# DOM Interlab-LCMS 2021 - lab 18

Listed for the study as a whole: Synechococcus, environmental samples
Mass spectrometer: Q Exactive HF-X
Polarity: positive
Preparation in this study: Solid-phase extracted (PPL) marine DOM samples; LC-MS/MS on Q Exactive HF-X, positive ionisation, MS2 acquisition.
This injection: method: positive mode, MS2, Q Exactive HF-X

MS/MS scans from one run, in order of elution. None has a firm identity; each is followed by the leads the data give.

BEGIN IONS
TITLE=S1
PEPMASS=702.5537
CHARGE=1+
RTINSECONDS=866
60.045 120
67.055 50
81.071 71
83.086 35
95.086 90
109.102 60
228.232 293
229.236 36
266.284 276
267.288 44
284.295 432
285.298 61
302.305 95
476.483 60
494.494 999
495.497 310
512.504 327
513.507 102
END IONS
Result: Ion C39H76NO9+, likely [M+H]+ of C39H75NO9; structure open. Likely class: Sphingolipids. Estimated probability 0.84.
Assigned peaks: 512.504: C32H66NO3+ (C7H10O6 lost); 494.494: C32H64NO2+; 476.483: C32H62NO+; 302.305: C18H40NO2+; 284.295: C18H38NO+; 266.284: C18H36N+; 228.232: C14H30NO+; 109.102: C8H13+; 95.086: C7H11+; 81.071: C6H9+; 67.055: C5H7+; 60.045: C2H6NO+

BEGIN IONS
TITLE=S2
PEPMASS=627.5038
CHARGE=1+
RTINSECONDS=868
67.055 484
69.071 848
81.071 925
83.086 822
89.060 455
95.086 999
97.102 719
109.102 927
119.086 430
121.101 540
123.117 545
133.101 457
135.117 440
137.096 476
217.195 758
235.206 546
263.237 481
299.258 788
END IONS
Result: Fragments with one fitting formula: 135.117 C10H15+, 133.101 C10H13+, 123.117 C9H15+, 121.101 C9H13+, 119.086 C9H11+, 109.102 C8H13+, 97.102 C7H13+, 95.086 C7H11+, 89.060 C4H9O2+, 83.086 C6H11+, 81.071 C6H9+, 69.071 C5H9+, 67.055 C5H7+. Commonly read as 89.060 (polyethylene glycol unit), though other structures fit. Formula: undetermined. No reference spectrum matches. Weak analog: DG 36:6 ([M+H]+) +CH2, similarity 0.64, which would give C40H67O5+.

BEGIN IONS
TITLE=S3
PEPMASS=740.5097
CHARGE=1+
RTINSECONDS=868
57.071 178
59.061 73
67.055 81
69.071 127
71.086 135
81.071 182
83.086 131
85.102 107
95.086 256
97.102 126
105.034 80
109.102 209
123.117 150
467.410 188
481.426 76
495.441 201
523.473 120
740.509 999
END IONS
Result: Tentative composition C39H75KNO9+. Another ion of the same compound would help confirm this. Estimated probability 0.80.
Assigned peaks: 740.509: C39H75KNO9+ (precursor); 523.473: C33H63O4+; 495.441: C31H59O4+; 481.426: C30H57O4+; 467.410: C29H55O4+; 123.117: C9H15+; 109.102: C8H13+; 105.034: C7H5O+; 97.102: C7H13+; 95.086: C7H11+; 85.102: C6H13+; 83.086: C6H11+; 81.071: C6H9+; 71.086: C5H11+; 69.071: C5H9+; 67.055: C5H7+; 57.071: C4H9+
